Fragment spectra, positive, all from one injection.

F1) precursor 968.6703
71.0856/18.2 = C5H11+
73.0648/9.9 = C4H9O+
83.0855/3.1
85.1012/22.0 = C6H13+
87.0440/20.3 = C4H7O2+
89.0596/100.0 = C4H9O2+
117.0909/13.6 = C6H13O2+
130.0862/5.8
131.0703/5.4 = C6H11O3+
133.0858/54.8 = C6H13O3+
161.1171/3.4
175.0965/3.7
177.1120/20.4 = C8H17O4+
221.1383/4.0 = C10H21O5+
229.2161/8.2 = C14H29O2+
273.2424/5.0 = C16H33O3+
968.6745/8.0 = C46H98NO19+ (precursor)
Assignment: Likely formula C46H94O19 ([M+NH4]+, ion C46H98NO19+). Retention 388 s.
Possible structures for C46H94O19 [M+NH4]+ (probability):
  CCCCCCCCCCOCCOCCOCCOCCOCCOCCOCCOCCOCCOCCOCCOCCOCCOCCOCCOCCOCCOCCO, p=30%
  not listed, p=70%

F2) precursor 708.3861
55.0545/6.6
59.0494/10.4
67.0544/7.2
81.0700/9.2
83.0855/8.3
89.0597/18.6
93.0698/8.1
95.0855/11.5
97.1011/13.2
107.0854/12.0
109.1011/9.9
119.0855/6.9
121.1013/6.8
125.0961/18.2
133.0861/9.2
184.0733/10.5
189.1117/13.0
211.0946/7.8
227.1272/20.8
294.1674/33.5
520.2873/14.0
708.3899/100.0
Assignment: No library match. No confident formula. Low-mass fragments fit 133.0861 C6H13O3+, 125.0961 C8H13O+, 121.1013 C9H13+, 119.0855 C9H11+, 109.1011 C8H13+, 107.0854 C8H11+, 97.1011 C7H13+, 95.0855 C7H11+, 93.0698 C7H9+, 89.0597 C4H9O2+, 83.0855 C6H11+, 81.0700 C6H9+, 67.0544 C5H7+, 59.0494 C3H7O+, 55.0545 C4H7+. Retention 377 s.

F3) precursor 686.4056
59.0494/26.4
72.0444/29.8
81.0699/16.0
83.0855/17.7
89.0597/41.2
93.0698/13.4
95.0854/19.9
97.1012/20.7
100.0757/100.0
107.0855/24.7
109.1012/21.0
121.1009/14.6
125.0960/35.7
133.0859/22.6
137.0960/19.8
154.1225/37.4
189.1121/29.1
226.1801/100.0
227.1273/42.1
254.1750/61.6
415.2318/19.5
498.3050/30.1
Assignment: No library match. No confident formula. Low-mass fragments fit 154.1225 C9H16NO+, 137.0960 C9H13O+, 133.0859 C6H13O3+, 125.0960 C8H13O+, 121.1009 C9H13+, 109.1012 C8H13+, 107.0855 C8H11+, 100.0757 C5H10NO+, 97.1012 C7H13+, 95.0854 C7H11+, 93.0698 C7H9+, 89.0597 C4H9O2+, 83.0855 C6H11+, 81.0699 C6H9+, 72.0444 C3H6NO+, 59.0494 C3H7O+. Retention 378 s.

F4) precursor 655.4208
59.0494/55.6 = C3H7O+
81.0698/58.6 = C6H9+
83.0856/50.1 = C6H11+
89.0597/100.0
93.0698/50.3 = C7H9+
95.0855/78.2 = C7H11+
97.1012/49.3 = C7H13+
107.0855/80.3 = C8H11+
109.1012/62.5 = C8H13+
119.0855/43.5 = C9H11+
121.1010/59.2 = C9H13+
123.0804/36.9 = C8H11O+
125.0962/63.3 = C8H13O+
133.0859/50.8
137.1325/47.4 = C10H17+
149.0957/37.9 = C10H13O+
151.1116/45.1 = C10H15O+
189.1122/43.8 = C9H17O4+
227.1257/48.7
449.3073/35.4
467.3183/52.6
637.4160/45.3
Assignment: Ion formula probably C39H59O8+. Retention 379 s.

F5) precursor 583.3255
57.0701/13.2 = C4H9+
59.0494/10.1 = C3H7O+
81.0699/5.5 = C6H9+
83.0854/7.0 = C6H11+
89.0596/27.1
95.0854/5.5 = C7H11+
97.1010/8.3 = C7H13+
109.1010/6.0 = C8H13+
125.0961/9.4 = C8H13O+
133.0858/19.1
161.0595/36.5 = C10H9O2+
189.1120/10.0 = C9H17O4+
217.1221/100.0 = C14H17O2+
218.1256/7.1
227.1267/6.7 = C12H19O4+
261.1482/7.8 = C16H21O3+
335.1637/16.5 = C22H23O3+
349.1784/5.8
363.1433/30.3 = C19H23O7+
391.2266/13.4 = C26H31O3+ (loss of C8H16O5)
419.2063/24.7 = C23H31O7+ (loss of C11H16O)
583.3326/18.2 = C34H47O8+ (precursor)
Assignment: Ion formula probably C34H47O8+. Retention 375 s.

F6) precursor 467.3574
57.0702/20.8 = C4H9+
71.0856/25.2 = C5H11+
73.0648/6.5 = C4H9O+
81.0699/3.4
83.0855/4.4 = C6H11+
85.1012/26.4 = C6H13+
87.0441/3.3
89.0597/100.0 = C4H9O2+
95.0855/3.6
99.1169/3.5
105.0334/3.3
107.0703/3.2
109.1014/3.1
117.0908/4.2 = C6H13O2+
130.0862/6.2
133.0859/45.8 = C6H13O3+
141.1637/3.2
177.1121/11.6 = C8H17O4+
229.2160/3.9
327.2004/3.6
427.1061/8.4
Assignment: [M+H]+ of C24H50O8; a weak lead is CCCCCCCCCCOCCOCCOCCOCCOCCOCCOCCO or something close to it. Class: Organooxygen compounds. Retention 393 s.
Possible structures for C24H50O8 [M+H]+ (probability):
  CCCCCCCCCCOCCOCCOCCOCCOCCOCCOCCO, p=54%
  not listed, p=46%

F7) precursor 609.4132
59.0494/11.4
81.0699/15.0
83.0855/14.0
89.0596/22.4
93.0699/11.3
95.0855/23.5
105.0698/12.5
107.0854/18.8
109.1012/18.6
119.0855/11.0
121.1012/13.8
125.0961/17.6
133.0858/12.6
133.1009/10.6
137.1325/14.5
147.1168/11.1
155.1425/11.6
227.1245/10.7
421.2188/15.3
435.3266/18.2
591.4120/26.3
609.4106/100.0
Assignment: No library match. No confident formula. Low-mass fragments fit 155.1425 C10H19O+, 147.1168 C11H15+, 137.1325 C10H17+, 133.1009 C10H13+, 133.0858 C6H13O3+, 125.0961 C8H13O+, 121.1012 C9H13+, 119.0855 C9H11+, 109.1012 C8H13+, 107.0854 C8H11+, 105.0698 C8H9+, 95.0855 C7H11+, 93.0699 C7H9+, 89.0596 C4H9O2+, 83.0855 C6H11+, 81.0699 C6H9+, 59.0494 C3H7O+. Retention 378 s.

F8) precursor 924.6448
71.0855/20.8 = C5H11+
73.0648/9.7 = C4H9O+
83.0855/3.2
85.1011/22.4 = C6H13+
87.0440/19.0 = C4H7O2+
89.0596/100.0 = C4H9O2+
117.0909/12.1 = C6H13O2+
130.0862/5.5
131.0702/5.4 = C6H11O3+
133.0858/50.4 = C6H13O3+
141.1636/3.1
161.1170/3.5
175.0964/3.4
177.1120/17.4 = C8H17O4+
221.1382/3.6
229.2160/7.2 = C14H29O2+
273.2422/4.8 = C16H33O3+
924.6479/5.7 = C44H94NO18+ (precursor)
Assignment: [M+NH4]+ of C44H90O18; a weak lead is CCCCCCCCCCOCCOCCOCCOCCOCCOCCOCCOCCOCCOCCOCCOCCOCCOCCOCCOCCOCCO or something close to it. Retention 387 s.
Possible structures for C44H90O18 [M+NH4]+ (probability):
  CCCCCCCCCCOCCOCCOCCOCCOCCOCCOCCOCCOCCOCCOCCOCCOCCOCCOCCOCCOCCO, p=41%
  not listed, p=59%

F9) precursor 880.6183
71.0855/88.3 = C5H11+
73.0648/4.9 = C4H9O+
85.1011/5.6 = C6H13+
87.0440/23.1 = C4H7O2+
89.0596/100.0 = C4H9O2+
113.1323/4.2 = C8H17+
117.0909/9.8 = C6H13O2+
130.0862/6.3
131.0702/7.4 = C6H11O3+
133.0858/72.2 = C6H13O3+
171.1742/13.1 = C11H23O+
175.0965/5.0 = C8H15O4+
177.1120/26.6 = C8H17O4+
221.1383/5.0 = C10H21O5+
229.2161/8.9 = C14H29O2+
283.1748/3.1
635.3842/5.4 = C28H59O15+
880.6259/9.7 = C42H90NO17+ (precursor)
Assignment: Likely formula C42H86O17 ([M+NH4]+, ion C42H90NO17+). Retention 386 s.
Possible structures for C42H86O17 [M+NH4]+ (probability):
  CCCCCCCCCCOCCOCCOCCOCCOCCOCCOCCOCCOCCOCCOCCOCCOCCOCCOCCOCCO, p=47%
  not listed, p=53%

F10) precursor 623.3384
59.0494/2.1 = C3H7O+
67.0544/1.7 = C5H7+
81.0699/2.3 = C6H9+
83.0855/2.4 = C6H11+
89.0596/2.8 = C4H9O2+
93.0699/1.7 = C7H9+
95.0855/2.4 = C7H11+
97.1011/4.4 = C7H13+
107.0854/2.5 = C8H11+
109.1009/2.0 = C8H13+
123.1168/2.5 = C9H15+
125.0960/6.6 = C8H13O+
133.1008/1.5 = C10H13+
189.1121/5.5 = C9H17O4+
209.1148/17.0 = C10H18NaO3+
211.0939/10.6 = C9H16NaO4+
227.1273/10.3 = C12H19O4+
435.2351/18.2 = C22H36NaO7+ (loss of C9H16O4)
436.2388/2.7
437.2141/9.5 = C21H34NaO8+ (loss of C10H18O3)
438.2180/1.4
623.3371/100.0 = C31H52NaO11+ (precursor)
Assignment: Likely formula C31H52O11 ([M+Na]+, ion C31H52NaO11+). Retention 373 s.

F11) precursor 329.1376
57.0702/4.6 = C4H9+
67.0543/3.4
69.0700/3.7
71.0855/3.8
81.0699/5.6 = C6H9+
83.0854/4.2 = C6H11+
93.0699/3.4
95.0854/5.1 = C7H11+
97.1011/3.3
105.0335/9.5 = C7H5O+
109.1011/4.6 = C8H13+
119.0491/34.1 = C8H7O+
121.1009/3.8
123.1166/3.3
149.0596/87.3 = C9H9O2+ (loss of C10H12O3)
150.0630/3.7
163.0752/100.0 = C10H11O2+ (loss of C9H10O3)
164.0789/6.2
Assignment: [M+H]+ of C19H20O5; best candidate, uncertain: 2-(2-benzoyloxyethoxy)ethyl 4-methylbenzoate, Cc1ccc(C(=O)OCCOCCOC(=O)c2ccccc2)cc1. Class: Benzene and substituted derivatives. Retention 380 s.
Possible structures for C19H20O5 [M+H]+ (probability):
  2-(2-benzoyloxyethoxy)ethyl 4-methylbenzoate, Cc1ccc(C(=O)OCCOCCOC(=O)c2ccccc2)cc1, p=59%
  not listed, p=41%

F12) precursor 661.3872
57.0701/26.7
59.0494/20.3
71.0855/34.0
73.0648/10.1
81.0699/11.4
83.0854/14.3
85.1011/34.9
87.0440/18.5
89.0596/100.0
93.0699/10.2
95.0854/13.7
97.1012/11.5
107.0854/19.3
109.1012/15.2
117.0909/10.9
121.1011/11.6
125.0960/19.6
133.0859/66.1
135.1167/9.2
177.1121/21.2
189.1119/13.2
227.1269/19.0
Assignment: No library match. No confident formula. Low-mass fragments fit 135.1167 C10H15+, 133.0859 C6H13O3+, 125.0960 C8H13O+, 121.1011 C9H13+, 117.0909 C6H13O2+, 109.1012 C8H13+, 107.0854 C8H11+, 97.1012 C7H13+, 95.0854 C7H11+, 93.0699 C7H9+, 89.0596 C4H9O2+, 87.0440 C4H7O2+, 85.1011 C6H13+, 83.0854 C6H11+, 81.0699 C6H9+, 73.0648 C4H9O+, 71.0855 C5H11+, 59.0494 C3H7O+, 57.0701 C4H9+. Retention 379 s.

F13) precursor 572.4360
57.0701/19.2 = C4H9+
71.0856/23.4 = C5H11+
73.0648/7.7 = C4H9O+
83.0855/3.2
85.1011/24.4 = C6H13+
87.0440/5.9 = C4H7O2+
89.0596/100.0 = C4H9O2+
99.1168/3.3
117.0909/7.2 = C6H13O2+
133.0858/53.6 = C6H13O3+
141.1637/3.8
177.1120/19.9 = C8H17O4+
185.1898/3.2
221.1382/3.9
229.2161/8.8 = C14H29O2+
273.2423/5.5 = C16H33O3+
415.2534/4.2 = C18H39O10+ (loss of C10H23N)
555.4097/10.7 = C28H59O10+ (loss of NH3)
572.4366/4.6 = C28H62NO10+ (precursor)
Assignment: [M+NH4]+ of C28H58O10; a weak lead is CCCCCCCCCCOCCOCCOCCOCCOCCOCCOCCOCCOCCO or something close to it. Class: Organooxygen compounds. Retention 390 s.
Possible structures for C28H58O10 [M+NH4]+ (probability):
  CCCCCCCCCCOCCOCCOCCOCCOCCOCCOCCOCCOCCO, p=54%
  CC(C)CCCCCCCOCCOCCOCCOCCOCCOCCOCCOCCOCCO, p=4%
  not listed, p=42%

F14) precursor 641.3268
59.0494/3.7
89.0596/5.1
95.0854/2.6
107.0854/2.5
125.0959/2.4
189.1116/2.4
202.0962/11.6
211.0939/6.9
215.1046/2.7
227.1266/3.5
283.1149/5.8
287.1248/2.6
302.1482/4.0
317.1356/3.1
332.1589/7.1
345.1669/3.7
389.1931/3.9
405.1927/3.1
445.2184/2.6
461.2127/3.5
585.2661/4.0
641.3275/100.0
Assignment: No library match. No confident formula. Low-mass fragments fit 125.0959 C8H13O+, 107.0854 C8H11+, 95.0854 C7H11+, 89.0596 C4H9O2+, 59.0494 C3H7O+. Retention 374 s.

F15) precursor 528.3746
57.0701/27.9 = C4H9+
59.0494/19.9 = C3H7O+
71.0856/51.9 = C5H11+
73.0648/9.0 = C4H9O+
83.0854/9.2 = C6H11+
85.1011/34.6 = C6H13+
87.0440/21.1 = C4H7O2+
89.0596/87.5 = C4H9O2+
103.0389/100.0 = C4H7O3+
103.0753/15.7 = C5H11O2+
107.0855/8.1 = C8H11+
117.0908/8.2 = C6H13O2+
125.0960/8.5 = C8H13O+
131.0704/7.7 = C6H11O3+
133.0859/44.7 = C6H13O3+
147.0651/10.0 = C6H11O4+
147.1014/8.8 = C7H15O3+
177.1122/15.9 = C8H17O4+
215.2004/13.2 = C13H27O2+
259.2260/7.6 = C15H31O3+
335.1639/9.4
336.1674/14.3
Assignment: [M+NH4]+ of C25H50O10; best candidate, uncertain: CCCCCCCCCOCCOCCOCCOCCOCCOCCOCCOCC(=O)O. Class: Carboxylic acids and derivatives. Retention 373 s.
Possible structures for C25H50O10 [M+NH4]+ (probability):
  CCCCCCCCCOCCOCCOCCOCCOCCOCCOCCOCC(=O)O, p=68%
  not listed, p=32%

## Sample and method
Source given for the study: built environment
MS platform: Q Exactive
Preparation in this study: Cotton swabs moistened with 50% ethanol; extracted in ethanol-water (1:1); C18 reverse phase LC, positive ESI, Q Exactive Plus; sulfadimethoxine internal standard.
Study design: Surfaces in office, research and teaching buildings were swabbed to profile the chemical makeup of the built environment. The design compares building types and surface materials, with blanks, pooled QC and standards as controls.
Run details: extract: 50% ethanol; material: vinyl surface swab; surface location: floor_addIfOfficeOrLab; method: C18 positive ESI Q Exactive Plus; setting: office building
Data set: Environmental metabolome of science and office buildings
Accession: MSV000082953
